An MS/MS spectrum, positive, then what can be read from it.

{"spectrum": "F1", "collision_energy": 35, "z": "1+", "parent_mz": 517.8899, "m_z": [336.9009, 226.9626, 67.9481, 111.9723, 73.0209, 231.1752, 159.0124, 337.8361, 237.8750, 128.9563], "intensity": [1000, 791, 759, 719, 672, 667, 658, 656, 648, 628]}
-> Reads as inorganic or metal-containing ion. Estimated probability 0.65. RT 21.3 min.

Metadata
Instrument: Q Exactive
Sample metadata: time: 96 hours; material: marine particulate matter on filter; treatment: 13C7,15N-labelled homarine; setting: Puget Sound seawater, 8 m depth, summer; latitude and longitude as deposited: 48.15 N, 123.01 W; method: HILIC positive mode DDA; dose: 90 nM
Dataset: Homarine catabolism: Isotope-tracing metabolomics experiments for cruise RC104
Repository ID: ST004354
